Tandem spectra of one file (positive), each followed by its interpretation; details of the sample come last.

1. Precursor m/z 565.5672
++++ (> 70 %): [565.5676 [C36H73N2O2+ (precursor)]]
+++ (30–70 %): [117.0916 [C6H13O2+], 175.1309, 282.2791 [C18H36NO+], 310.3118 [C20H40NO+]]
++ (10–30 %): [233.1760, 281.3009, 283.2837, 299.3074, 309.3272 [C20H41N2+], 311.3106, 327.3390]
+ (≤ 10 %): [85.1034, 87.0440 [C4H7O2+], 108.0849, 115.0738, 119.9882, 143.0833, 146.1109, 177.1347, 204.1496, 215.1505, 228.2073, 284.2711, 349.2503, 486.3263, 548.4965, 563.5126]
[M+H]+ of C36H72N2O2; probably N-[2-(hexadecanoylamino)ethyl]octadecanamide, CCCCCCCCCCCCCCCCCC(=O)NCCNC(=O)CCCCCCCCCCCCCCC or a near isomer. Class: Fatty Acyls. Eluted at 9.0 min.
Structure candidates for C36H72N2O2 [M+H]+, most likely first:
N-[2-(hexadecanoylamino)ethyl]octadecanamide, CCCCCCCCCCCCCCCCCC(=O)NCCNC(=O)CCCCCCCCCCCCCCC: 76%
other: 24%

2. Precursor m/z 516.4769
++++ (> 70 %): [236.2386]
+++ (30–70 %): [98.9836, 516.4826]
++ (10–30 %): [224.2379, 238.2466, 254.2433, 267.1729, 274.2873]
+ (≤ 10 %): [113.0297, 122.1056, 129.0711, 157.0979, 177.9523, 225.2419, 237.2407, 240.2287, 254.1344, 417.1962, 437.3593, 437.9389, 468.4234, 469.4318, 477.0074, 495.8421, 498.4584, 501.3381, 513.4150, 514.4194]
Best ion formula, uncertain: C34H62NO2+. Eluted at 9.0 min.

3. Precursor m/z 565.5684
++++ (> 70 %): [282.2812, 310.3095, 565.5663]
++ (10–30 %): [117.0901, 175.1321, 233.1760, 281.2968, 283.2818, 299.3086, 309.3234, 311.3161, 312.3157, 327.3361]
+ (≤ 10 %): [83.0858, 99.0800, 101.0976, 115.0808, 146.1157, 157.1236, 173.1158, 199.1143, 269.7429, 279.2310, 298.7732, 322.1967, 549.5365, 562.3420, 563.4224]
Best ion formula, uncertain: C36H73N2O2+. A better scan would help confirm this. Eluted at 9.0 min.

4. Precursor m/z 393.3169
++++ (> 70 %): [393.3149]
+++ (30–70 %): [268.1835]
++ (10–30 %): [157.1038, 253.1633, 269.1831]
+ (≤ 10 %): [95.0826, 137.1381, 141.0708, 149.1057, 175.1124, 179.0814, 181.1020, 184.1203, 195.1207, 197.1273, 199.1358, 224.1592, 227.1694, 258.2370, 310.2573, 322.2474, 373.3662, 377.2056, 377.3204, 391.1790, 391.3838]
Best ion formula, uncertain: C28H41O+. A better scan would help confirm this. Eluted at 9.0 min.

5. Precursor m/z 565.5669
++++ (> 70 %): [565.5662 [C36H73N2O2+ (precursor)]]
+++ (30–70 %): [282.2802 [C18H36NO+], 310.3118 [C20H40NO+]]
++ (10–30 %): [281.2966, 283.2831, 299.3067 [C18H39N2O+], 309.3283, 311.3154, 327.3375 [C20H43N2O+]]
+ (≤ 10 %): [117.0901 [C6H13O2+], 175.1332, 300.3131, 312.3187, 328.3398]
[M+H]+ of C36H72N2O2; probably N-[2-(hexadecanoylamino)ethyl]octadecanamide, CCCCCCCCCCCCCCCCCC(=O)NCCNC(=O)CCCCCCCCCCCCCCC or a near isomer. Class: Fatty Acyls. Eluted at 9.0 min.
Structure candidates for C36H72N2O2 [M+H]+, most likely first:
N-[2-(hexadecanoylamino)ethyl]octadecanamide, CCCCCCCCCCCCCCCCCC(=O)NCCNC(=O)CCCCCCCCCCCCCCC: 73%
other: 27%

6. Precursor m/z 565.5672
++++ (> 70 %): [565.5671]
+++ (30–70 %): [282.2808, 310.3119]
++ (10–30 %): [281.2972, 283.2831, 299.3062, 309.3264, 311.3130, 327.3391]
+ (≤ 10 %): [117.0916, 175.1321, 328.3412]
Ion formula C36H73N2O2+; adduct and structure open. A better scan would help confirm this. Eluted at 9.1 min.

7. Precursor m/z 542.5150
++++ (> 70 %): [542.5151 [C33H68NO4+ (precursor)]]
+++ (30–70 %): [524.5020 [C33H66NO3+], 525.5053]
++ (10–30 %): [252.2680 [C17H34N+], 256.2627 [C16H34NO+], 270.2789 [C17H36NO+], 271.2782, 506.5012]
+ (≤ 10 %): [87.0461, 109.0995, 187.1419, 219.2085, 238.2573, 253.2702, 254.2486 [C16H32NO+], 262.2546, 266.2844 [C18H36N+], 288.2971, 294.2816, 328.2051, 443.2390, 468.3553, 488.4821 [C33H62NO+], 507.5011, 523.4880, 526.5121, 540.4244, 540.5125]
C33H68NO4+; most likely C33H67NO4 as [M+H]+. No structure assigned. A better scan would help confirm this. Eluted at 9.1 min.

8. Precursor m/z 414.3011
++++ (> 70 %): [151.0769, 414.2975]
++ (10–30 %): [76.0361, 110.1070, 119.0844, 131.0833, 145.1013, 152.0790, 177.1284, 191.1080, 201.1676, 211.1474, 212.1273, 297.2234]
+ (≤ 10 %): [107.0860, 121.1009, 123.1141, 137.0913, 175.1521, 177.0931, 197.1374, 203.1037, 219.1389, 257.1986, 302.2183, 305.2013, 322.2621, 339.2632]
By mass alone: 145.1013 C11H13+, 121.1009 C9H13+, 107.0860 C8H11+. No formula scored well. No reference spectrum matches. Eluted at 9.1 min.

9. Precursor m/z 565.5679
++++ (> 70 %): [565.5674 [C36H73N2O2+ (precursor)]]
+++ (30–70 %): [282.2797 [C18H36NO+], 310.3114 [C20H40NO+]]
++ (10–30 %): [281.2970, 283.2837, 299.3059 [C18H39N2O+], 309.3263 [C20H41N2+], 311.3142, 327.3370 [C20H43N2O+]]
+ (≤ 10 %): [117.0907 [C6H13O2+], 175.1325, 233.1770, 284.2872, 300.3073, 328.3400]
[M+H]+ of C36H72N2O2; probably N-[2-(hexadecanoylamino)ethyl]octadecanamide, CCCCCCCCCCCCCCCCCC(=O)NCCNC(=O)CCCCCCCCCCCCCCC or a near isomer. Class: Fatty Acyls. Eluted at 9.1 min.
Structure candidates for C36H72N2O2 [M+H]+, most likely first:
N-[2-(hexadecanoylamino)ethyl]octadecanamide, CCCCCCCCCCCCCCCCCC(=O)NCCNC(=O)CCCCCCCCCCCCCCC: 73%
other: 27%

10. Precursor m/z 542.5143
++++ (> 70 %): [542.5141 [C33H68NO4+ (precursor)]]
+++ (30–70 %): [524.5042 [C33H66NO3+]]
++ (10–30 %): [252.2683 [C17H34N+], 270.2813, 506.4919 [C33H64NO2+], 525.5067]
+ (≤ 10 %): [81.0699 [C6H9+], 87.0439 [C4H7O2+], 109.0983, 110.9617, 111.1251, 123.1163 [C9H15+], 142.0283, 165.1707, 238.2538 [C16H32N+], 239.2547, 240.2699, 254.2457, 256.2660, 266.2830, 271.2840, 284.2872, 294.2790 [C19H36NO+], 302.2952, 312.2914, 507.4894, 526.5130, 540.4788]
C33H68NO4+; most likely C33H67NO4 as [M+H]+. No structure assigned. A better scan would help confirm this. Eluted at 9.1 min.

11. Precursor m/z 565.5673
++++ (> 70 %): [565.5678 [C36H73N2O2+ (precursor)]]
+++ (30–70 %): [282.2799 [C18H36NO+], 310.3110 [C20H40NO+]]
++ (10–30 %): [281.2960 [C18H37N2+], 283.2832, 299.3065 [C18H39N2O+], 309.3273 [C20H41N2+], 311.3144]
+ (≤ 10 %): [117.0908 [C6H13O2+], 175.1324, 233.1753, 300.3119, 327.3387, 328.3441]
[M+H]+ of C36H72N2O2; probably N-[2-(hexadecanoylamino)ethyl]octadecanamide, CCCCCCCCCCCCCCCCCC(=O)NCCNC(=O)CCCCCCCCCCCCCCC or a near isomer. Class: Fatty Acyls. Eluted at 9.1 min.
Structure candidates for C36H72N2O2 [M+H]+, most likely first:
N-[2-(hexadecanoylamino)ethyl]octadecanamide, CCCCCCCCCCCCCCCCCC(=O)NCCNC(=O)CCCCCCCCCCCCCCC: 73%
other: 27%

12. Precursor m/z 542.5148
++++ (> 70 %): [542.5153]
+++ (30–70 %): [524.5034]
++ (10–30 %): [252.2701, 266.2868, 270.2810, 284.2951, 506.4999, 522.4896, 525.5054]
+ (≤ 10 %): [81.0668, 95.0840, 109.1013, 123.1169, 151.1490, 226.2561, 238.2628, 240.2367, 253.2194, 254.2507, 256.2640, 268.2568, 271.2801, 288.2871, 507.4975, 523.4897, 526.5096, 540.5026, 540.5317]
Ion formula C33H68NO4+; adduct and structure open. A better scan would help confirm this. Eluted at 9.1 min.

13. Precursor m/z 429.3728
++++ (> 70 %): [429.3731 [C29H49O2+ (precursor)]]
+++ (30–70 %): [165.0911 [C10H13O2+]]
+ (≤ 10 %): [85.1001, 95.0873, 135.0818, 137.0965 [C9H13O+], 143.0865 [C11H11+], 149.0970 [C10H13O+], 150.1007, 159.1150, 163.1107, 165.0515, 166.0916, 177.0926, 177.1293, 179.1062 [C11H15O2+], 187.1155, 191.1066 [C12H15O2+], 201.1298, 204.1181, 205.1209, 219.1368, 247.1698 [C16H23O2+], 275.2029, 401.3543, 411.3607 [C29H47O+], 427.3045, 427.3598]
Ion formula C29H49O2+; adduct and structure open. A better scan would help confirm this. Eluted at 9.1 min.

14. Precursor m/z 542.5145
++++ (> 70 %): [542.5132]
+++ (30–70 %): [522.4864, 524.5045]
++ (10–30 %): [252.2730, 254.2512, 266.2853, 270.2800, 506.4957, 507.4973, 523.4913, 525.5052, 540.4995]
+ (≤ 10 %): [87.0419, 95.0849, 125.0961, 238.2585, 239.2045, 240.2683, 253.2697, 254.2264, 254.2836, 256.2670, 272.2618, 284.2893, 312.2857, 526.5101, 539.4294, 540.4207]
Ion formula C33H68NO4+; adduct and structure open. A better scan would help confirm this. Eluted at 9.1 min.

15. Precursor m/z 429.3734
++++ (> 70 %): [429.3719 [C29H49O2+ (precursor)]]
+++ (30–70 %): [165.0909 [C10H13O2+]]
+ (≤ 10 %): [81.0707 [C6H9+], 98.1044, 121.0988, 135.0792, 137.0965 [C9H13O+], 149.0998, 163.1098, 166.0934, 175.1123 [C12H15O+], 177.0923, 179.1082, 187.1156, 191.1057, 203.1446, 205.1234 [C13H17O2+], 215.1435 [C15H19O+], 219.1397, 233.1543 [C15H21O2+], 261.1898, 275.1941, 289.2188, 303.2314, 331.2643, 401.3411 [C27H45O2+], 411.3623 [C29H47O+], 427.2978]
Ion formula C29H49O2+; adduct and structure open. A better scan would help confirm this. Eluted at 9.1 min.

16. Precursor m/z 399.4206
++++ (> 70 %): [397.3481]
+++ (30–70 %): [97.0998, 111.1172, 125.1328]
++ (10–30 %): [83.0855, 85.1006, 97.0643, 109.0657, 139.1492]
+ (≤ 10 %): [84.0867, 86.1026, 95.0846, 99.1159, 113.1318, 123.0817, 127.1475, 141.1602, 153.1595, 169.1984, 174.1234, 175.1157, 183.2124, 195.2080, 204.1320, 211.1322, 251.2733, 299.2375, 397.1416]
Ion formula C26H55O2+; adduct and structure open. A better scan would help confirm this. Eluted at 9.1 min.

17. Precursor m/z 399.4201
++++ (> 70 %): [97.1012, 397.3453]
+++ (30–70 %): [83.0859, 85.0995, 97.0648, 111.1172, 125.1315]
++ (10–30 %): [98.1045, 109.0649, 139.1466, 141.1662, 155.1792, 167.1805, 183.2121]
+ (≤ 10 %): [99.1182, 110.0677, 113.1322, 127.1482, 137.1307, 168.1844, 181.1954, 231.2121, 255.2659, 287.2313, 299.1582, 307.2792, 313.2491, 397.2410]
By mass alone: 155.1792 C11H23+, 127.1482 C9H19+, 113.1322 C8H17+, 111.1172 C8H15+, 109.0649 C7H9O+, 97.1012 C7H13+, 97.0648 C6H9O+, 83.0859 C6H11+. No formula scored well. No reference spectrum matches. Eluted at 9.1 min.

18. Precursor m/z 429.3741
++++ (> 70 %): [165.0908 [C10H13O2+], 429.3752 [C29H49O2+ (precursor)]]
++ (10–30 %): [205.1223 [C13H17O2+], 219.1411, 427.2984, 427.3895]
+ (≤ 10 %): [89.0622, 96.0891, 98.1065, 111.1139, 151.0760 [C9H11O2+], 163.1155, 164.9856, 165.0560, 166.0907, 167.0748, 176.1172, 177.0997, 191.1096, 191.1433 [C13H19O+], 215.1387, 234.1636, 338.2639, 350.8226, 411.3669, 412.3842, 427.2633, 427.3437]
Best ion formula, uncertain: C29H49O2+. Eluted at 9.1 min.

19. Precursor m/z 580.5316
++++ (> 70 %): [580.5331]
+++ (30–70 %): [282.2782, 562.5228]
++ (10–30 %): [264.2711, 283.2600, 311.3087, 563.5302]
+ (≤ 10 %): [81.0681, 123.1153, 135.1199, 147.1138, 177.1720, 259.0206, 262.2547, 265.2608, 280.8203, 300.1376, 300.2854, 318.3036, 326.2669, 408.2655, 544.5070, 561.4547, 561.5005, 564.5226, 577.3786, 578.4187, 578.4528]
Ion formula C36H70NO4+; adduct and structure open. Eluted at 9.1 min.

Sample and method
Organism: Homo sapiens
Instrument: maXis impact HD
Preparation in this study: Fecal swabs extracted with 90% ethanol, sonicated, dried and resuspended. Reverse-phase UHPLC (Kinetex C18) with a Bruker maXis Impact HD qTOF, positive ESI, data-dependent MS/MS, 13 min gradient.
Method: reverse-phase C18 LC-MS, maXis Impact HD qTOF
Extract: 90% ethanol-water
Material: stool (fecal swab)
Study: American Gut Phase 1 - Metabolomics
MassIVE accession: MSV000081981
